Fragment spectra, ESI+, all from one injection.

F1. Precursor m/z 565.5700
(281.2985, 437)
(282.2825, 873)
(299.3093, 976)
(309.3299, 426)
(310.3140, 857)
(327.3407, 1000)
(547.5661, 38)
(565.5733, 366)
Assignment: Likely N-[2-(hexadecanoylamino)ethyl]octadecanamide, CCCCCCCCCCCCCCCCCC(=O)NCCNC(=O)CCCCCCCCCCCCCCC or a close isomer (C36H72N2O2, [M+H]+). Likely class: Fatty Acyls. tR 60.5 min.
Annotated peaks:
  281.2985 = C18H37N2+
  282.2825 = C18H36NO+
  299.3093 = C18H39N2O+
  309.3299 = C20H41N2+
  310.3140 = C20H40NO+
  327.3407 = C20H43N2O+
  565.5733 = precursor
Candidates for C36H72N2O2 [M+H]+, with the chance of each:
  73% N-[2-(hexadecanoylamino)ethyl]octadecanamide, CCCCCCCCCCCCCCCCCC(=O)NCCNC(=O)CCCCCCCCCCCCCCC
  27% not listed

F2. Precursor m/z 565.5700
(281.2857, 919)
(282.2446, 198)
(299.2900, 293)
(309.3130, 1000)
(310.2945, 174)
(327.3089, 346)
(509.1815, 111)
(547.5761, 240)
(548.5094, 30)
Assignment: The ion is C36H73N2O2+. This scan alone may not settle the call. tR 60.5 min.

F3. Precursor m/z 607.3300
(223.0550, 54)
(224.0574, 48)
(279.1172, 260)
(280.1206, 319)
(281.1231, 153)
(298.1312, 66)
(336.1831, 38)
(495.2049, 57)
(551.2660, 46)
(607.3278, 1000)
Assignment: Precursor loses C4H8 to 551.2660. No formula scored well. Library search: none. tR 60.6 min.

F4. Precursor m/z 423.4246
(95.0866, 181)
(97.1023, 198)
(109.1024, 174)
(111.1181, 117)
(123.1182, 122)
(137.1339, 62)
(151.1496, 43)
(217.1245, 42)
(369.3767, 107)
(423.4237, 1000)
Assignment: C28H55O2+; most likely C28H54O2 as [M+H]+. No structure assigned. tR 60.6 min.
Annotated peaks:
  95.0866 = C7H11+
  97.1023 = C7H13+
  109.1024 = C8H13+
  111.1181 = C8H15+
  123.1182 = C9H15+
  137.1339 = C10H17+
  151.1496 = C11H19+
  369.3767 = C24H49O2+ (loss of C4H6)
  423.4237 = precursor

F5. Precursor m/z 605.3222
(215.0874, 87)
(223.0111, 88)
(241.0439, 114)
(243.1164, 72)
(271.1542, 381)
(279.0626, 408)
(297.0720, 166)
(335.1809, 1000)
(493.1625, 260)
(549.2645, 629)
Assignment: [M+H]+ of C33H50O6P2, probably Bis (2,4-di-tert-butylphenyl) pentaerythritol diphosphite, CC(C)(C)c1ccc(OP2OCC3(CO2)COP(Oc2ccc(C(C)(C)C)cc2C(C)(C)C)OC3)c(C(C)(C)C)c1. Likely class: Benzene and substituted derivatives. This scan alone may not settle the call. tR 60.8 min.
Annotated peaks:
  243.1164 = C12H20O3P+
  549.2645 = C29H43O6P2+ (loss of C4H8)
Candidates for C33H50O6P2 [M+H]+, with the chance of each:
  73% Bis (2,4-di-tert-butylphenyl) pentaerythritol diphosphite, CC(C)(C)c1ccc(OP2OCC3(CO2)COP(Oc2ccc(C(C)(C)C)cc2C(C)(C)C)OC3)c(C(C)(C)C)c1
  27% not listed

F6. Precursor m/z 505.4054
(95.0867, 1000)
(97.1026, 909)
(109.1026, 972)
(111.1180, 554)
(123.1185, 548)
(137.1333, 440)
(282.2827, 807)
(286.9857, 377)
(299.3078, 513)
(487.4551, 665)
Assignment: Ion formula probably C30H53N2O4+. This scan alone may not settle the call. tR 60.8 min.
Annotated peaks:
  95.0867 = C7H11+
  97.1026 = C7H13+
  109.1026 = C8H13+
  111.1180 = C8H15+
  123.1185 = C9H15+
  137.1333 = C10H17+
  282.2827 = C18H36NO+
  299.3078 = C18H39N2O+

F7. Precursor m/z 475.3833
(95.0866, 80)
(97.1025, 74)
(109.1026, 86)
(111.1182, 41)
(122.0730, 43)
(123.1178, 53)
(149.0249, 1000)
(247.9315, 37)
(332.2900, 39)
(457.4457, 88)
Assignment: C30H51O4+; most likely C30H50O4 as [M+H]+. No structure assigned. Likely class: Benzene and substituted derivatives. tR 61.0 min.
Annotated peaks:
  95.0866 = C7H11+
  97.1025 = C7H13+
  109.1026 = C8H13+
  111.1182 = C8H15+
  123.1178 = C9H15+
  149.0249 = C8H5O3+
Candidates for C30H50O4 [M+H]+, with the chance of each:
  30% Diundecyl phthalate, CCCCCCCCCCCOC(=O)c1ccccc1C(=O)OCCCCCCCCCCC
  11% bis(9-methyldecyl) benzene-1,2-dicarboxylate, CC(C)CCCCCCCCOC(=O)c1ccccc1C(=O)OCCCCCCCCC(C)C
  8% 2-docosoxycarbonylbenzoic acid, CCCCCCCCCCCCCCCCCCCCCCOC(=O)c1ccccc1C(=O)O
  5% 1-O-decyl 2-O-dodecyl benzene-1,2-dicarboxylate, CCCCCCCCCCCCOC(=O)c1ccccc1C(=O)OCCCCCCCCCC
  4% diundecan-2-yl benzene-1,2-dicarboxylate, CCCCCCCCCC(C)OC(=O)c1ccccc1C(=O)OC(C)CCCCCCCCC
  42% not listed

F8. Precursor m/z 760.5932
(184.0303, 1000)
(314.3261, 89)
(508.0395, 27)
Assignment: Ion formula probably C42H83NO8P+. tR 61.1 min.

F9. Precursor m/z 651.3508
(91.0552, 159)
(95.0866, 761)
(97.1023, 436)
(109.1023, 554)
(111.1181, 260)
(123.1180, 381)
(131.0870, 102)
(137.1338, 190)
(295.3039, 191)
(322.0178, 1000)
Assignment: Small ions: 111.1181 C8H15+, 97.1023 C7H13+. No formula scored well. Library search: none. tR 61.3 min.

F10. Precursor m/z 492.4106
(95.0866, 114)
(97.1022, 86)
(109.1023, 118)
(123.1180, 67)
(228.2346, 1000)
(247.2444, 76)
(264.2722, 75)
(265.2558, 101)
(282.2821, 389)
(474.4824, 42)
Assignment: Small ions: 97.1022 C7H13+. Formula candidates: C30H54NO4+, score 0.28; C27H58NO4S+, score 0.11. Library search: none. tR 61.4 min.

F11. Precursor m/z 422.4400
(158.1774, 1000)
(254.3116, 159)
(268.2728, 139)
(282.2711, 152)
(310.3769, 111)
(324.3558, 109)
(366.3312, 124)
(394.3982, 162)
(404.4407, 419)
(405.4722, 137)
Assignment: Ion formula probably C28H56NO+. This scan alone may not settle the call. tR 61.5 min.

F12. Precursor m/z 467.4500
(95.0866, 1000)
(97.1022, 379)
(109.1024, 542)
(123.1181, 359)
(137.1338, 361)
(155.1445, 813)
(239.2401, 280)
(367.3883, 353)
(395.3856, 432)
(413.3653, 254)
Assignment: Ion formula probably C30H59O3+. This scan alone may not settle the call. tR 61.5 min.
Annotated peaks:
  95.0866 = C7H11+
  97.1022 = C7H13+
  109.1024 = C8H13+
  123.1181 = C9H15+
  137.1338 = C10H17+
  155.1445 = C10H19O+
  239.2401 = C16H31O+

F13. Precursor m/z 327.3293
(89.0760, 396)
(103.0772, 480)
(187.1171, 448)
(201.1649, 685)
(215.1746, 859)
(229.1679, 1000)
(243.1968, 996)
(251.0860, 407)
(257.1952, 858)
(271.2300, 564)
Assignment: The ion is C21H43O2+. This scan alone may not settle the call. Some main peaks are unassigned, so the spectrum may be mixed. tR 61.6 min.

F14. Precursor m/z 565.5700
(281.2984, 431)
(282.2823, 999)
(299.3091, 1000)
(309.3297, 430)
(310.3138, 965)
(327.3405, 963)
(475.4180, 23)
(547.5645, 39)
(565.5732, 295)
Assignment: Likely N-[2-(hexadecanoylamino)ethyl]octadecanamide, CCCCCCCCCCCCCCCCCC(=O)NCCNC(=O)CCCCCCCCCCCCCCC or a close isomer (C36H72N2O2, [M+H]+). Likely class: Fatty Acyls. tR 61.6 min.
Annotated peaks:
  281.2984 = C18H37N2+
  282.2823 = C18H36NO+
  299.3091 = C18H39N2O+
  309.3297 = C20H41N2+
  310.3138 = C20H40NO+
  327.3405 = C20H43N2O+
  565.5732 = precursor
Candidates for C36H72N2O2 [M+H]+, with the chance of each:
  73% N-[2-(hexadecanoylamino)ethyl]octadecanamide, CCCCCCCCCCCCCCCCCC(=O)NCCNC(=O)CCCCCCCCCCCCCCC
  27% not listed

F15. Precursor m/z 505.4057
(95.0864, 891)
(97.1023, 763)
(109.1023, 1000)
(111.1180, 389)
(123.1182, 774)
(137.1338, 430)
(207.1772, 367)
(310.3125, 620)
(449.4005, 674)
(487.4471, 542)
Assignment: Small ions: 111.1180 C8H15+, 97.1023 C7H13+. Formula candidates: C30H53N2O4+, score 0.14. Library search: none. tR 61.8 min.

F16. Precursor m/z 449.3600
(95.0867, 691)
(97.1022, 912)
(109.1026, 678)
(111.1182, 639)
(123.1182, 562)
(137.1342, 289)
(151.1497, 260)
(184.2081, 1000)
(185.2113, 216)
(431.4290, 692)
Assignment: Small ions: 111.1182 C8H15+, 97.1022 C7H13+. No formula scored well. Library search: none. tR 61.8 min.

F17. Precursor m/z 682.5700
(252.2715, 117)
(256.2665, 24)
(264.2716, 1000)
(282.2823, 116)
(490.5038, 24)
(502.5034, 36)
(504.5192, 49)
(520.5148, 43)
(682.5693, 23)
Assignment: Probably HexCer 34:1;O2, C40H77NO8, as [M+H-H2O]+. tR 62.0 min.
Annotated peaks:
  252.2715 = C17H34N+
  264.2716 = C18H34N+
  282.2823 = C18H36NO+
  504.5192 = C34H66NO+
  520.5148 = C34H66NO2+
  682.5693 = precursor

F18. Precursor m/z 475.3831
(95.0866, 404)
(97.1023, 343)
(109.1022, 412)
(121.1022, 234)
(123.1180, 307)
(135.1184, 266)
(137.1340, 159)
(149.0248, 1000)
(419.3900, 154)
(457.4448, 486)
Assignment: C30H51O4+; most likely C30H50O4 as [M+H]+. No structure assigned. tR 62.0 min.
Annotated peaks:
  95.0866 = C7H11+
  97.1023 = C7H13+
  109.1022 = C8H13+
  121.1022 = C9H13+
  123.1180 = C9H15+
  135.1184 = C10H15+
  137.1340 = C10H17+
  149.0248 = C8H5O3+
  419.3900 = C28H51O2+ (loss of C2O2)

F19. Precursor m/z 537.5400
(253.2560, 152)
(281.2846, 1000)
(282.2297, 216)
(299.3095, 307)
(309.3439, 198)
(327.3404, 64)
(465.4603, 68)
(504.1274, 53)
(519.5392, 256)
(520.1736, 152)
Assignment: [M+H]+ of C34H68N2O2; a weak lead is N-[2-(hexadecanoylamino)ethyl]hexadecanamide, CCCCCCCCCCCCCCCC(=O)NCCNC(=O)CCCCCCCCCCCCCCC or something close to it. Likely class: Fatty Acyls. This scan alone may not settle the call. tR 62.0 min.
Annotated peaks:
  253.2560 = C17H33O+
  281.2846 = C19H37O+
  299.3095 = C18H39N2O+
  327.3404 = C20H43N2O+
Candidates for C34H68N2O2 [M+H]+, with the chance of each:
  52% N-[2-(hexadecanoylamino)ethyl]hexadecanamide, CCCCCCCCCCCCCCCC(=O)NCCNC(=O)CCCCCCCCCCCCCCC
  4% CCCCCCCCCCCCCCCCCC(=O)NCCNC(=O)CCCCCCCCCCCCC (in silico)
  44% not listed

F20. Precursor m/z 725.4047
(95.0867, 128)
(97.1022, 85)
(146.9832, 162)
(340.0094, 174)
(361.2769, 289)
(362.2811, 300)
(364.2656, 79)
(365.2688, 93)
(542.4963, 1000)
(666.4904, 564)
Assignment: Small ions: 97.1022 C7H13+. No formula scored well. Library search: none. tR 62.1 min.

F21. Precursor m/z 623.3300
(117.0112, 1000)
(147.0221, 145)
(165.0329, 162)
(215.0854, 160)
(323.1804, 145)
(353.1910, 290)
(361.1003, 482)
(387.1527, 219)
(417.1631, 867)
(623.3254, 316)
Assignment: Formula candidates: C33H53O7P2+, score 0.18. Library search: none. tR 62.4 min.

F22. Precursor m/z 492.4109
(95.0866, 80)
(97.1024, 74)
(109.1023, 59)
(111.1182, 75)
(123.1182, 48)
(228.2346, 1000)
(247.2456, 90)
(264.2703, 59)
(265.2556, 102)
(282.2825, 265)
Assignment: Formula candidates: C30H54NO4+, score 0.54. If right, neutral C30H53NO4, [M+H]+. Assuming C30H54NO4+: peaks explained: 282.2825 C18H36NO+, 265.2556 C18H33O+, 264.2703 C18H34N+, 247.2456 C18H31+, 228.2346 C14H30NO+, 123.1182 C9H15+, 111.1182 C8H15+, 109.1023 C8H13+, 97.1024 C7H13+, 95.0866 C7H11+. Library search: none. tR 62.5 min.

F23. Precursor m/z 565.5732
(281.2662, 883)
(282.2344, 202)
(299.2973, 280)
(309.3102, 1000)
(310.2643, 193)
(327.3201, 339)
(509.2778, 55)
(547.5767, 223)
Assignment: The ion is C36H73N2O2+. This scan alone may not settle the call. Some main peaks are unassigned, so the spectrum may be mixed. tR 62.6 min.

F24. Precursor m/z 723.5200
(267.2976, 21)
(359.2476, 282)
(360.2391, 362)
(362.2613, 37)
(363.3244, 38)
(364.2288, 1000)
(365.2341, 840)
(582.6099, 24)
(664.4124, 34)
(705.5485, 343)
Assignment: The ion is C41H73NO7P+. The selected precursor is its M+1 isotope peak. tR 62.7 min.

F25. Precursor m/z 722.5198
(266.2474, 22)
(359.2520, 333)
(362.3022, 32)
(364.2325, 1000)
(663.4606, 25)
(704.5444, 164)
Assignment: The ion is C41H73NO7P+. Likely class: Glycerophospholipids. This scan alone may not settle the call. tR 62.7 min.

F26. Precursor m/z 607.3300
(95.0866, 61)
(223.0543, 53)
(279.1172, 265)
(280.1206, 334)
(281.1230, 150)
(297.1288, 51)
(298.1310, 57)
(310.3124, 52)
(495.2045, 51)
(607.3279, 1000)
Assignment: No formula scored well. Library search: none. tR 62.7 min.

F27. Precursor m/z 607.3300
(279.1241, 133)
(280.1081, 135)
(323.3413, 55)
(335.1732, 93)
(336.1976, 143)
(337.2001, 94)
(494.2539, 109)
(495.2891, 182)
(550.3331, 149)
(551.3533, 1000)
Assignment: Ion formula probably C33H51O6P2+. The selected precursor is its M+2 isotope peak. tR 62.7 min.

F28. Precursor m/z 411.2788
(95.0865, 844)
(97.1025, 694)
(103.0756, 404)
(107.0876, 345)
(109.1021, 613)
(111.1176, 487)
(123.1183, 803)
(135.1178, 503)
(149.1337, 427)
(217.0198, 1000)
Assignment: Ion formula probably C23H39O6+. This scan alone may not settle the call. tR 62.8 min.
Annotated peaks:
  95.0865 = C7H11+
  97.1025 = C7H13+
  103.0756 = C5H11O2+
  107.0876 = C8H11+
  109.1021 = C8H13+
  111.1176 = C8H15+
  123.1183 = C9H15+
  135.1178 = C10H15+
  149.1337 = C11H17+

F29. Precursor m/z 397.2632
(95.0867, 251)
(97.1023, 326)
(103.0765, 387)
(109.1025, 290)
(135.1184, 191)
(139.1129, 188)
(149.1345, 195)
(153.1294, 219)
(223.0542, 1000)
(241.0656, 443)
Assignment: Small ions: 97.1023 C7H13+. No formula scored well. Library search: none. tR 62.8 min.

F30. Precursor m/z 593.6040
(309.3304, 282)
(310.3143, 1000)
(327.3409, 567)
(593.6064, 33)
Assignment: Likely CCCCCCCCCCCCCCCCCC(=O)NCCNC(=O)CCCCCCCCCCCCCCCCC or a close isomer (C38H76N2O2, [M+H]+). Likely class: Fatty Acyls. tR 62.8 min.
Annotated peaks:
  309.3304 = C20H41N2+
  310.3143 = C20H40NO+
  327.3409 = C20H43N2O+
  593.6064 = precursor
Candidates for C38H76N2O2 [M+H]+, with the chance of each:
  75% CCCCCCCCCCCCCCCCCC(=O)NCCNC(=O)CCCCCCCCCCCCCCCCC
  25% not listed

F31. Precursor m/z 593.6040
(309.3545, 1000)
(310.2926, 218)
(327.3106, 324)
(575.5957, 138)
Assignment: Likely CCCCCCCCCCCCCCCCCC(=O)NCCNC(=O)CCCCCCCCCCCCCCCCC or a close isomer (C38H76N2O2, [M+H]+). Likely class: Fatty Acyls. This scan alone may not settle the call. tR 62.8 min.
Annotated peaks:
  309.3545 = C22H45+
  575.5957 = C38H75N2O+ (loss of H2O)
Candidates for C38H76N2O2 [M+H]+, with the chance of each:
  71% CCCCCCCCCCCCCCCCCC(=O)NCCNC(=O)CCCCCCCCCCCCCCCCC
  29% not listed

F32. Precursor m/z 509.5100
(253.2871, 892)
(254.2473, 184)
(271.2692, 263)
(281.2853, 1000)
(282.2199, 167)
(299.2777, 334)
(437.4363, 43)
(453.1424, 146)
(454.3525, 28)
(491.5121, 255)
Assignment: The ion is C32H65N2O2+. This scan alone may not settle the call. tR 63.0 min.

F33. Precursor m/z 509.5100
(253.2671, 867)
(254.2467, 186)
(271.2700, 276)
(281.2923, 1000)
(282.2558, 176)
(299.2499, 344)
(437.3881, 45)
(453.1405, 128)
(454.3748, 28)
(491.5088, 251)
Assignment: The ion is C32H65N2O2+. This scan alone may not settle the call. tR 63.0 min.

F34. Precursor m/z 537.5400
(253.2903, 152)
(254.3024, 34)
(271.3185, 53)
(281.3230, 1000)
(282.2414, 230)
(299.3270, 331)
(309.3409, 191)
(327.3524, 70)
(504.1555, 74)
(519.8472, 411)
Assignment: [M+H]+ of C34H68N2O2; a weak lead is N-[2-(hexadecanoylamino)ethyl]hexadecanamide, CCCCCCCCCCCCCCCC(=O)NCCNC(=O)CCCCCCCCCCCCCCC or something close to it. Likely class: Fatty Acyls. This scan alone may not settle the call. tR 63.0 min.
Annotated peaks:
  253.2903 = C18H37+
  281.3230 = C20H41+
Candidates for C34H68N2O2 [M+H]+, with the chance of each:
  52% N-[2-(hexadecanoylamino)ethyl]hexadecanamide, CCCCCCCCCCCCCCCC(=O)NCCNC(=O)CCCCCCCCCCCCCCC
  4% CCCCCCCCCCCCCCCCCC(=O)NCCNC(=O)CCCCCCCCCCCCC (in silico)
  44% not listed

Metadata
Organism: Mus musculus
MS platform: LTQ Orbitrap Velos
Preparation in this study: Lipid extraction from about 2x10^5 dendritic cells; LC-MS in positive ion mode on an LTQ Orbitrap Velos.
Time: 4 h
Treatment: West Nile virus wild type (WNV-NY)
Material: dendritic cells
Method: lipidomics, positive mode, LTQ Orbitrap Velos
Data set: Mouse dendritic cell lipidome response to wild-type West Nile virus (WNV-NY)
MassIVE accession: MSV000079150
